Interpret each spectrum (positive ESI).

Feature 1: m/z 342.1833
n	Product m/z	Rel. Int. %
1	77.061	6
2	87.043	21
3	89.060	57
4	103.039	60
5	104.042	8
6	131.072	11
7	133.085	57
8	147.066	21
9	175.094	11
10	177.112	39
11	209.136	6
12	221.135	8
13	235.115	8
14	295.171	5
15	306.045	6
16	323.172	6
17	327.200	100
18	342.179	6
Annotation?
Reads as magnesium adduct ion (MgC18H28N3S+). Retention time: 145 s.

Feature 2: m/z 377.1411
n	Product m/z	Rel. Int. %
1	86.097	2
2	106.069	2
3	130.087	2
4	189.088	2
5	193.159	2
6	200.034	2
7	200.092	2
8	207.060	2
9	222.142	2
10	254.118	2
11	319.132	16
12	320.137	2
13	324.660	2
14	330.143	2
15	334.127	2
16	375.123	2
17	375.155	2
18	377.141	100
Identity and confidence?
Small ions: 130.087 C6H12NO2+, 86.097 C5H12N+. Retention time: 145 s.

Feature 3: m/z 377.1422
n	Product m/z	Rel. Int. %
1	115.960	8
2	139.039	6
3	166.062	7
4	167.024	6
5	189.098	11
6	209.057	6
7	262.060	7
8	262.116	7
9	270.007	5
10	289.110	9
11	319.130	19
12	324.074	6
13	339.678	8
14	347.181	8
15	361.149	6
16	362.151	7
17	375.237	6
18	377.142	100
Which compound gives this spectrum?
Tentative composition C17H21N4O6+. A better scan would help confirm this. Retention time: 146 s.

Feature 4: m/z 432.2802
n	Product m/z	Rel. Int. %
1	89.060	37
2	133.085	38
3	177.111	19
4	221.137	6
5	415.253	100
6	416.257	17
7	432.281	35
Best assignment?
Likely Nonaethylene glycol, OCCOCCOCCOCCOCCOCCOCCOCCOCCO (C18H38O10, [M+NH4]+). Retention time: 157 s.
Peaks: 89.060 C4H9O2+ from *CCOCCO; 133.085 C6H13O3+ from *CCOCCOCCO; 177.111 C8H17O4+ from *CCOCCOCCOCCO; 221.137 C10H21O5+ from *CCOCCOCCOCCOCCO; 415.253 C18H39O10+ (loss of NH3); 432.281 C18H42NO10+ (precursor)
Possible structures for C18H38O10 [M+NH4]+ (probability): 0.87 Nonaethylene glycol, OCCOCCOCCOCCOCCOCCOCCOCCOCCO; 0.13 not listed

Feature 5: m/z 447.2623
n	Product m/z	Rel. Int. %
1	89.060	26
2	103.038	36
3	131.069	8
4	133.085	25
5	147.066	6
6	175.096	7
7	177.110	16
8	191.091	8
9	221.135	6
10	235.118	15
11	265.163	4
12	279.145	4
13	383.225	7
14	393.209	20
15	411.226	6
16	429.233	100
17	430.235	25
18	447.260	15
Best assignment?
Small ions: 103.038 C4H7O3+, 89.060 C4H9O2+. Often a marker: 89.060 (polyethylene glycol unit); isomers are possible. Retention time: 160 s.

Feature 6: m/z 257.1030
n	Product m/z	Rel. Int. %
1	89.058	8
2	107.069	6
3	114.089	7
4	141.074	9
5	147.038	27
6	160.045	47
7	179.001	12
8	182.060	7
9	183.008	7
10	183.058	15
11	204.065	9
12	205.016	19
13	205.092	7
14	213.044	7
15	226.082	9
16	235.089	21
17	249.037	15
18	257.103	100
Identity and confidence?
Small ions: 107.069 C4H11O3+, 89.058 C4H9O2+. Often a marker: 89.058 (polyethylene glycol unit); isomers are possible. Retention time: 163 s.

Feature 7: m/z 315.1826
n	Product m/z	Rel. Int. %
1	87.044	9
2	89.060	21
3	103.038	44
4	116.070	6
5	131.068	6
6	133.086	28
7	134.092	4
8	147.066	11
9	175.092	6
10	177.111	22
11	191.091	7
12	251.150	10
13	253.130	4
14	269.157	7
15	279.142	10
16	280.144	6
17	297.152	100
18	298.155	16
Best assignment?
Reads as magnesium adduct ion (MgC15H31O3S+). Retention time: 133 s.

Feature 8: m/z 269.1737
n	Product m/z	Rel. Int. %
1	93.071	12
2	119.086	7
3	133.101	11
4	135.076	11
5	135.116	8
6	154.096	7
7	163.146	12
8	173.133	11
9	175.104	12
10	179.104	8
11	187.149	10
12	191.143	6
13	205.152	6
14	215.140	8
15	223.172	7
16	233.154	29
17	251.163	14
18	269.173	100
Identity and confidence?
Ion formula C15H25O4+; adduct and structure open. Retention time: 148 s.

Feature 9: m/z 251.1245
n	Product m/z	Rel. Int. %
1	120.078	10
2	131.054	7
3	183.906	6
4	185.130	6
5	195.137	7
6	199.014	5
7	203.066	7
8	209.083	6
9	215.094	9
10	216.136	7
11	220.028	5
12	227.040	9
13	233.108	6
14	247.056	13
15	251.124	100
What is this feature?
Tentative composition C12H20NaO4+. This ion alone may not settle the call. Retention time: 149 s.

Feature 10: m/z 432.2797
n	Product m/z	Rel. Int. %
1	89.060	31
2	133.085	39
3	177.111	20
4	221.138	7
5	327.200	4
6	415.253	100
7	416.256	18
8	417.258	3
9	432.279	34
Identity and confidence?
Likely Nonaethylene glycol, OCCOCCOCCOCCOCCOCCOCCOCCOCCO (C18H38O10, [M+NH4]+). Likely class: Organooxygen compounds. Retention time: 159 s.
Peaks: 89.060 C4H9O2+ from *CCOCCO; 133.085 C6H13O3+ from *CCOCCOCCO; 177.111 C8H17O4+ from *CCOCCOCCOCCO; 221.138 C10H21O5+ from *CCOCCOCCOCCOCCO; 415.253 C18H39O10+ (loss of NH3); 432.279 C18H42NO10+ (precursor)
Possible structures for C18H38O10 [M+NH4]+ (probability): 0.87 Nonaethylene glycol, OCCOCCOCCOCCOCCOCCOCCOCCOCCO; 0.13 not listed

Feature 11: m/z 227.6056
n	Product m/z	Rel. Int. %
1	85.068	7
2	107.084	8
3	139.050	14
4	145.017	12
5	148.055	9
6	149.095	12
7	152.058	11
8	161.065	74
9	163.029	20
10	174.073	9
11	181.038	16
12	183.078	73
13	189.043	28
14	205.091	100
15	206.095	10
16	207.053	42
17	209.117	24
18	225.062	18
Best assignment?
Unknown. Retention time: 157 s.

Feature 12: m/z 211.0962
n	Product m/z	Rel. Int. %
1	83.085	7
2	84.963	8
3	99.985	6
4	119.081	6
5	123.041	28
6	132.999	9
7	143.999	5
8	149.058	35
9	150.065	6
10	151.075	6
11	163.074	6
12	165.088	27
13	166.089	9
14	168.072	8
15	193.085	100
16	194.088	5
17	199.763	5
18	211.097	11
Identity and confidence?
Tentative composition C11H15O4+. This ion alone may not settle the call. Retention time: 167 s.
Peaks: 83.085 C6H11+; 151.075 C9H11O2+ (loss of C2H4O2); 163.074 C10H11O2+ (loss of CH4O2); 193.085 C11H13O3+ (loss of H2O); 211.097 C11H15O4+ (precursor)

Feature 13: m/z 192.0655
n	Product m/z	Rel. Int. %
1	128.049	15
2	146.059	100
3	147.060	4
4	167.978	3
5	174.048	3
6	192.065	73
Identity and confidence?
C10H10NO3+; most likely C10H9NO3 as [M+H]+. No structure assigned. A better scan would help confirm this. Retention time: 146 s.
Peaks: 128.049 C9H6N+ (loss of CH2O2 + H2O); 146.059 C9H8NO+ (loss of CH2O2); 192.065 C10H10NO3+ (precursor)
Possible structures for C10H9NO3 [M+H]+ (probability): 0.20 (2-oxo-2,3-dihydro-1H-indol-3-yl)acetic acid, O=C(O)CC1C(O)=Nc2ccccc21; 0.06 3-oxo-2,4-dihydro-1H-quinoline-2-carboxylic acid, O=C(O)C1Nc2ccccc2CC1=O; 0.03 2-oxo-1,2,3,4-tetrahydroquinoline-4-carboxylic acid, O=C(O)C1CC(O)=Nc2ccccc21; 0.03 5-hydroxyindole-3-acetic acid, O=C(O)Cc1c[nH]c2ccc(O)cc12; 0.68 not listed

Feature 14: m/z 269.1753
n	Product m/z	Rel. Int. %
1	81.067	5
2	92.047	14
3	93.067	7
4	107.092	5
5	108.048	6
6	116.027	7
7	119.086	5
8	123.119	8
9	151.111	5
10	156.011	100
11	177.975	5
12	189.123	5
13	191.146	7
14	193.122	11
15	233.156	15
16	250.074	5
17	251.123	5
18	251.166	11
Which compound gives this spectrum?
Tentative composition C15H25O4+. Much of the strong signal is not assigned to this ion. Retention time: 150 s.

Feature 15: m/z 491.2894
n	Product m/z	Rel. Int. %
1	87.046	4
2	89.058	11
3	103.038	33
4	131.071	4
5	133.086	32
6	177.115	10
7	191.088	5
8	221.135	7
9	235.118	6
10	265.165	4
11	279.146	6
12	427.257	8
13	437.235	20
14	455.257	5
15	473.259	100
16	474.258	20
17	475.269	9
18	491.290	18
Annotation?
Tentative composition C28H44O5P+. The call may need more than this one scan. Retention time: 166 s.

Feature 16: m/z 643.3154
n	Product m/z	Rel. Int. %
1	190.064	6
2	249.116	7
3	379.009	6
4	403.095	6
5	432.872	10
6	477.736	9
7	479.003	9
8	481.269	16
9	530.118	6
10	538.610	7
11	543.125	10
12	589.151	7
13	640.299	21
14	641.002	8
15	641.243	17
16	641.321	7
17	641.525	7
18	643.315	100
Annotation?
Tentative composition C26H52NaO16+. A better scan would help confirm this. Retention time: 156 s.

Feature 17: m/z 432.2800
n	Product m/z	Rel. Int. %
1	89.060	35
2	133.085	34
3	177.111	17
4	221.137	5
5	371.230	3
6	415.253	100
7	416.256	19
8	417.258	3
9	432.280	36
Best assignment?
Likely Nonaethylene glycol, OCCOCCOCCOCCOCCOCCOCCOCCOCCO (C18H38O10, [M+NH4]+). Retention time: 158 s.
Peaks: 89.060 C4H9O2+ from *CCOCCO; 133.085 C6H13O3+ from *CCOCCOCCO; 177.111 C8H17O4+ from *CCOCCOCCOCCO; 221.137 C10H21O5+ from *CCOCCOCCOCCOCCO; 415.253 C18H39O10+ (loss of NH3); 432.280 C18H42NO10+ (precursor)
Possible structures for C18H38O10 [M+NH4]+ (probability): 0.87 Nonaethylene glycol, OCCOCCOCCOCCOCCOCCOCCOCCOCCO; 0.13 not listed

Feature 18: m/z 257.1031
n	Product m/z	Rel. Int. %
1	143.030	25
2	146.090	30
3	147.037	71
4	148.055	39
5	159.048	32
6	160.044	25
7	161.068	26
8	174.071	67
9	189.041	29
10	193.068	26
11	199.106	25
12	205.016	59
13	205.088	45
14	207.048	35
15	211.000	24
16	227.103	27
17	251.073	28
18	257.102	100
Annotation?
Losses from the precursor: C5H8 to 189.041. Retention time: 165 s.

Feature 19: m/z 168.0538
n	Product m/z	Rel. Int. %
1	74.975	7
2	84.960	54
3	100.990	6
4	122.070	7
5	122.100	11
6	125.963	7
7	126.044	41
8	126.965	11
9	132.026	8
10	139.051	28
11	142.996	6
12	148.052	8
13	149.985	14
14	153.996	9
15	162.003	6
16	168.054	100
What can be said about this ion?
Losses from the precursor: C2H2O to 126.044. Retention time: 134 s.

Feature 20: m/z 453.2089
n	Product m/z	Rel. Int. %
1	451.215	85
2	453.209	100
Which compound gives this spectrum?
Ion formula C18H38KO10+; adduct and structure open. This ion alone may not settle the call. Retention time: 157 s.

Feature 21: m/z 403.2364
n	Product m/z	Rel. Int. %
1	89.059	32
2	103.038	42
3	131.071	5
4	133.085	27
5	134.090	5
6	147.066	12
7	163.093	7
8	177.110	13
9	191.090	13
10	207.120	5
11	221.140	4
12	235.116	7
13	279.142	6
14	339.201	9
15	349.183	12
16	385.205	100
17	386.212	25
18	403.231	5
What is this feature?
Reads as magnesium adduct ion (MgC14H36N4O6Na+). Retention time: 152 s.

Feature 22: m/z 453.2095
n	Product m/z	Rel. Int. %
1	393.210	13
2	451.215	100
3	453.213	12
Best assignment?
Ion formula C18H38KO10+; adduct and structure open. This ion alone may not settle the call. Much of the strong signal is not assigned to this ion. Retention time: 159 s.

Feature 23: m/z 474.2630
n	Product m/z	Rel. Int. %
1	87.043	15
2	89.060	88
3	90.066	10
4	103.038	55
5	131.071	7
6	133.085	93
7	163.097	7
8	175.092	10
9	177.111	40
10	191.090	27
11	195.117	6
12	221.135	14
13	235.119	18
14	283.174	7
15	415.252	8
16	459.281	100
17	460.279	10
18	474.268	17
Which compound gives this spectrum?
Small ions: 103.038 C4H7O3+, 89.060 C4H9O2+, 87.043 C4H7O2+. Often a marker: 89.060 (polyethylene glycol unit); isomers are possible. Retention time: 167 s.

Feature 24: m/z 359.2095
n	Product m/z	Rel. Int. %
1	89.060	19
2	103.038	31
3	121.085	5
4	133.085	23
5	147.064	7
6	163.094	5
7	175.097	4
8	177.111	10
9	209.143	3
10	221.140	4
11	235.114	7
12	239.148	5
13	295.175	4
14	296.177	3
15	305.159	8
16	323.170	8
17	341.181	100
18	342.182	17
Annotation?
Reads as magnesium adduct ion (MgC17H35O4S+). Retention time: 144 s.

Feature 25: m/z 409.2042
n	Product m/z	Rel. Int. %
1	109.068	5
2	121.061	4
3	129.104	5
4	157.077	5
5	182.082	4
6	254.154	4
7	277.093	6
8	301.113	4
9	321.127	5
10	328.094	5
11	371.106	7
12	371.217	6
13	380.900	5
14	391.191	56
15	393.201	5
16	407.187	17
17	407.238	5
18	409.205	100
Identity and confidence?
Losses from the precursor: H2O to 391.191. Retention time: 145 s.

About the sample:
Sample origin: Homo sapiens
Instrument: maXis impact HD
Material: stool (fecal swab)
Method: reverse-phase C18 LC-MS, maXis Impact HD qTOF
Extract: 90% ethanol-water
Data set: American Gut Phase 1 - Metabolomics
Accession: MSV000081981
